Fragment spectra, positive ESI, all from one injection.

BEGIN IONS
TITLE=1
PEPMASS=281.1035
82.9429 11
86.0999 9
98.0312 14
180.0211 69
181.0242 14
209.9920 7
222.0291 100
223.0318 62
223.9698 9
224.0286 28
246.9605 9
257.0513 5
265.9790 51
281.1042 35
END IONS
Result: Ion formula probably C14H18ClN2O2+. This scan alone may not settle the call. Observed at 2.6 min.

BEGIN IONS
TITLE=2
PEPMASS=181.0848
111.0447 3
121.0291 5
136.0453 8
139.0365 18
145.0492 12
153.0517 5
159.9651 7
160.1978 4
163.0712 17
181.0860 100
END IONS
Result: The ion is C10H13O3+. This scan alone may not settle the call. Observed at 3.4 min.

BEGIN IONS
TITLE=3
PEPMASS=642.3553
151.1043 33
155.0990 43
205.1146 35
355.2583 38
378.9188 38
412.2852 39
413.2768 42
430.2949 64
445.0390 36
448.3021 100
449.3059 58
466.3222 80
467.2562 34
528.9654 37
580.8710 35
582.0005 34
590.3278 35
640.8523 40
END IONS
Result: Ion formula probably C32H52NO12+. This scan alone may not settle the call. Some main peaks are unassigned, so the spectrum may be mixed. Observed at 3.2 min.

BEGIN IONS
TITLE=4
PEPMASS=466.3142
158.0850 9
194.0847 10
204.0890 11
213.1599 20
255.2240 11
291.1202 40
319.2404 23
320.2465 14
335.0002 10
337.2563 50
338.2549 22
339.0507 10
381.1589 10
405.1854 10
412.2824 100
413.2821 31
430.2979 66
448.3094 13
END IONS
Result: [M+H]+ of C26H43NO6; a weak lead is glycocholic acid, CC(CCC(=O)NCC(=O)O)C1CCC2C3C(O)CC4CC(O)CCC4(C)C3CC(O)C12C or something close to it. Likely class: Steroids and steroid derivatives. Confidence 0.53. Observed at 3.4 min.
Assigned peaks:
  319.2404 = C24H31+
  337.2563 = C17H37O6+
  338.2549 = C16H36NO6+
  412.2824 = C26H38NO3+
  430.2979 = C26H40NO4+
Candidates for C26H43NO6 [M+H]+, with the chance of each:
  glycocholic acid, CC(CCC(=O)NCC(=O)O)C1CCC2C3C(O)CC4CC(O)CCC4(C)C3CC(O)C12C: 0.11
  glycohyocholic acid, CC(CCC(=O)NCC(=O)O)C1CCC2C3C(O)C(O)C4CC(O)CCC4(C)C3CCC12C: 0.06
  CC(CCC(=O)NCC(=O)O)C1CCC2C3(O)CCC4CC(O)CCC4(C)C3CC(O)C12C: 0.05
  CC(CCC(=O)NCC(=O)O)C1CCC2C3CC(O)C4(O)CC(O)CCC4(C)C3CCC12C: 0.03
  not listed: 0.75

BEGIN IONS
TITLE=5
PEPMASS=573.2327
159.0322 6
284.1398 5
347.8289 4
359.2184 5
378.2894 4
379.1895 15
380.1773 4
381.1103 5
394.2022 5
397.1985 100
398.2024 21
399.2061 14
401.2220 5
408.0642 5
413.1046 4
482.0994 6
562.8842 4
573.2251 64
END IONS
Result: Ion formula probably C28H38NaO11+. This scan alone may not settle the call. Confidence 0.84. Observed at 3.6 min.
Assigned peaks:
  381.1103 = C16H22NaO9+
  573.2251 = C28H38NaO11+ precursor

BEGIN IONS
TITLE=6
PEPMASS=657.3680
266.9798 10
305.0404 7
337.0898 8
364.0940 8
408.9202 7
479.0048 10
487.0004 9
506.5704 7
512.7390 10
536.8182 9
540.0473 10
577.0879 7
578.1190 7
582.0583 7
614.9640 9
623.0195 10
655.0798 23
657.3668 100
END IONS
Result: Ion formula probably C28H58NaO15+. Another ion of the same compound would help confirm this. Observed at 2.7 min.

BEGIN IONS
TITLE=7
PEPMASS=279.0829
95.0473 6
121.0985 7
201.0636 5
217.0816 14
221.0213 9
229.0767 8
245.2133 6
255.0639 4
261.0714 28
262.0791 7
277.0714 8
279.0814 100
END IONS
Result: Ion formula probably C12H16NaO6+. This scan alone may not settle the call. Confidence 0.69. Observed at 2.7 min.
Assigned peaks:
  217.0816 = C11H14NaO3+
  261.0714 = C12H14NaO5+
  279.0814 = C12H16NaO6+ precursor

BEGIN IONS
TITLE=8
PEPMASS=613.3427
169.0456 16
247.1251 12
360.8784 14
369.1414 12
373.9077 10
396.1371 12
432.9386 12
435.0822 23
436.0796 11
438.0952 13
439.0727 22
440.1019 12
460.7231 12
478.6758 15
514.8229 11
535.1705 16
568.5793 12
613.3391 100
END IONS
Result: Ion formula probably C26H54NaO14+. Another ion of the same compound would help confirm this. Some main peaks are unassigned, so the spectrum may be mixed. Observed at 2.7 min.

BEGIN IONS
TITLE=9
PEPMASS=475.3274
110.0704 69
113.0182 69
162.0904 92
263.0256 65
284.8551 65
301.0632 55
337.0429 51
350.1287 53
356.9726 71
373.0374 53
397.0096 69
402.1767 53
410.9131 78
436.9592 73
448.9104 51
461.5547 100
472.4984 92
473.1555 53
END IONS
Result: Ion formula probably C24H44N4NaO4+. Another ion of the same compound would help confirm this. Observed at 2.7 min.

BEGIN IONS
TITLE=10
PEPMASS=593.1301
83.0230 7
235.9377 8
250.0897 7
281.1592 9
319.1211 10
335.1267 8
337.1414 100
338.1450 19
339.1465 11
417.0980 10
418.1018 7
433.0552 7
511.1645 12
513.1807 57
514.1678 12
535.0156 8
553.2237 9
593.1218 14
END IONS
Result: Ion formula probably C25H30NaO13S+. This scan alone may not settle the call. Confidence 0.73. Observed at 2.7 min.

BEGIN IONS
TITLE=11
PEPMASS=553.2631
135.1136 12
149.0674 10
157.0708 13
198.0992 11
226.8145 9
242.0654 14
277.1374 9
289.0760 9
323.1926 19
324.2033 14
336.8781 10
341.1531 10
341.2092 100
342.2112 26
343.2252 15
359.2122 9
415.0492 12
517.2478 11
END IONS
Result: Ion formula probably C28H41O11+. Another ion of the same compound would help confirm this. Observed at 3.5 min.

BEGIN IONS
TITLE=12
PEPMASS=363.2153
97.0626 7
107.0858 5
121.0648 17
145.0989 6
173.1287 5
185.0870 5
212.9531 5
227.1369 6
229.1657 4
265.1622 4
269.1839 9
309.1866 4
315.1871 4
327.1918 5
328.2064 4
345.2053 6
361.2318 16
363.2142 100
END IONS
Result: Likely formula C21H30O5 ([M+H]+, ion C21H31O5+). Observed at 3.1 min.

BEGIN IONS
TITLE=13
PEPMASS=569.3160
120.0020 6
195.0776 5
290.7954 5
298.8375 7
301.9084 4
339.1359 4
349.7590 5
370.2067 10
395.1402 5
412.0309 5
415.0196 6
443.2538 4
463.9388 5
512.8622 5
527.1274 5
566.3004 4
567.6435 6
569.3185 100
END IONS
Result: Ion formula probably C24H50NaO13+. Another ion of the same compound would help confirm this. Observed at 2.6 min.

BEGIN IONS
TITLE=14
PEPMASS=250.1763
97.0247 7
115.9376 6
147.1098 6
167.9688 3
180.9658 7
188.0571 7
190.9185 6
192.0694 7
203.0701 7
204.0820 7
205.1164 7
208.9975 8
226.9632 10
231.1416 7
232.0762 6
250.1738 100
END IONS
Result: The ion is C13H25NNaO2+. Another ion of the same compound would help confirm this. Observed at 3.6 min.

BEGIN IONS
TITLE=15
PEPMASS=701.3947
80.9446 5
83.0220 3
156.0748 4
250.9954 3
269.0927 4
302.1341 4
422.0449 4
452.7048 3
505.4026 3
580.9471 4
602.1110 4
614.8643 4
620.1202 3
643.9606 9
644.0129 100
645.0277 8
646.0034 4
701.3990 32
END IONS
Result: Ion formula probably C30H62NaO16+. Another ion of the same compound would help confirm this. Some main peaks are unassigned, so the spectrum may be mixed. Observed at 2.8 min.

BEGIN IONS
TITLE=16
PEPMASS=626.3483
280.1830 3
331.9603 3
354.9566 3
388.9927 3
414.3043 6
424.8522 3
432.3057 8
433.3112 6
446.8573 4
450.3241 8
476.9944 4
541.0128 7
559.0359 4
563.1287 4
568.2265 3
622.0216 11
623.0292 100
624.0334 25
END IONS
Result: Ion formula probably C32H52NO11+. This scan alone may not settle the call. Some main peaks are unassigned, so the spectrum may be mixed. Observed at 3.5 min.

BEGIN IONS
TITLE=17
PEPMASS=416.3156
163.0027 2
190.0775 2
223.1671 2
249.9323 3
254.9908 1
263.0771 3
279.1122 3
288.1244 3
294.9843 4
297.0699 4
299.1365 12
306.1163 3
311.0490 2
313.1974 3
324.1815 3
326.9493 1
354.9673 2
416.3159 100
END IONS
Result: Ion formula probably C26H42NO3+. This scan alone may not settle the call. Observed at 3.0 min.

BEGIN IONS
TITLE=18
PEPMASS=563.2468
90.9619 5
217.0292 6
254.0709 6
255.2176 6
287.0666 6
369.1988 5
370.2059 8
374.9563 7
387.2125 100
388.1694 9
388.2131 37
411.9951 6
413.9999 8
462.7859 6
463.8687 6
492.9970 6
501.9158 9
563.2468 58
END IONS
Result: Ion formula probably C27H40NaO11+. Confidence 0.62. Observed at 3.5 min.
Assigned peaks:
  369.1988 = C21H30NaO4+
  387.2125 = C21H32NaO5+
  563.2468 = C27H40NaO11+ precursor

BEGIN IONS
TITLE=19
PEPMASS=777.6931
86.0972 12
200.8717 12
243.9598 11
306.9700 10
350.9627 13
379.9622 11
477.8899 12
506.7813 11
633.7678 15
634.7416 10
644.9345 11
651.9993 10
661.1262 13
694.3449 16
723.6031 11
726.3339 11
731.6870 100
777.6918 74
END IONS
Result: Precursor loses CH2O2 to 731.6870. Small ions: 86.0972 C5H12N+. Observed at 3.4 min.

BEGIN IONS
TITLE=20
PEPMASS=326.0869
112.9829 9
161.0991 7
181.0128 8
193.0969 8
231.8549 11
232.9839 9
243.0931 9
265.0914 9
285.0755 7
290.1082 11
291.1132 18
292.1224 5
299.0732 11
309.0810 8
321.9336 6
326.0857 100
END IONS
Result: [M+H]+ of C18H13ClFN3, probably Midazolam, Cc1ncc2n1-c1ccc(Cl)cc1C(c1ccccc1F)=NC2. Observed at 3.1 min.

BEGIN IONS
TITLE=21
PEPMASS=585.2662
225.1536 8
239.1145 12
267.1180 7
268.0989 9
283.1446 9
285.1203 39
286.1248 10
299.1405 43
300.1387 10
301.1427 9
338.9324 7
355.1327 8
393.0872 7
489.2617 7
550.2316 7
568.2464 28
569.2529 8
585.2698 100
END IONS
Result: Ion formula probably C33H37N4O6+. This scan alone may not settle the call. Confidence 0.84. Observed at 2.9 min.
Assigned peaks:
  225.1536 = C7H21N4O4+
  267.1180 = C21H15+
  300.1387 = C21H18NO+
  355.1327 = C24H19O3+
  550.2316 = C33H32N3O5+
  568.2464 = C33H34N3O6+
  585.2698 = C33H37N4O6+ precursor

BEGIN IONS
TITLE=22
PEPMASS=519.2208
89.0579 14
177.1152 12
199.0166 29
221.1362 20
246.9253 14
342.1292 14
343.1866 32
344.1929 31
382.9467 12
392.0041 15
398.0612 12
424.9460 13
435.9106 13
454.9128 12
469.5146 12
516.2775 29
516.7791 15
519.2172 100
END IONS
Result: Ion formula probably C25H36NaO10+. This scan alone may not settle the call. Observed at 3.0 min.

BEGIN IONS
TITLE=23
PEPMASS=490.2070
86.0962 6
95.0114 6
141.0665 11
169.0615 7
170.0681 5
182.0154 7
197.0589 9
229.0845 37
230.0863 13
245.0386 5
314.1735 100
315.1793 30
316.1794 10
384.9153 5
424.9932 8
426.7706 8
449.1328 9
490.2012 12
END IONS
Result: Likely formula C25H31NO9 ([M+H]+, ion C25H32NO9+). This scan alone may not settle the call. Confidence 0.81. Observed at 3.2 min.
Assigned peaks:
  86.0962 = C5H12N+
  95.0114 = C5H3O2+
  197.0589 = C13H9O2+
  229.0845 = C14H13O3+
  314.1735 = C19H24NO3+
  490.2012 = C25H32NO9+ precursor
Candidates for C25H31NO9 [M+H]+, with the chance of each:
  COc1cc(C=CC=CC=CC(=O)N2CCCCC2)ccc1OC1OC(C(=O)O)C(O)C(O)C1O (in silico): 0.10
  not listed: 0.90

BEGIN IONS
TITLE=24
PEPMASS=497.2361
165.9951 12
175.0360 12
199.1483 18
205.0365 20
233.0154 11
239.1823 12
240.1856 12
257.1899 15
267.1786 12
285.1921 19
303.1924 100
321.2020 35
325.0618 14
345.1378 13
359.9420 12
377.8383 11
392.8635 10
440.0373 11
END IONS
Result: Ion formula probably C25H37O10+. This scan alone may not settle the call. Confidence 0.79. Observed at 3.0 min.
Assigned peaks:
  199.1483 = C15H19+
  257.1899 = C18H25O+
  267.1786 = C12H27O6+
  303.1924 = C19H27O3+
  321.2020 = C19H29O4+

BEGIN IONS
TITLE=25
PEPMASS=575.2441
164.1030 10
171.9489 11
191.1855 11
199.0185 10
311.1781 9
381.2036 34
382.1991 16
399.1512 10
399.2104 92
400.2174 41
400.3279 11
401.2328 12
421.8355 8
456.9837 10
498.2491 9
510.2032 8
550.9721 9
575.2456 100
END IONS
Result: Ion formula probably C28H40NaO11+. This scan alone may not settle the call. Confidence 0.80. Observed at 3.5 min.
Assigned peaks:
  399.2104 = C22H32NaO5+
  575.2456 = C28H40NaO11+ precursor

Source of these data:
Sample origin: Homo sapiens
Acquired on: maXis
Title: DrugMetabolism
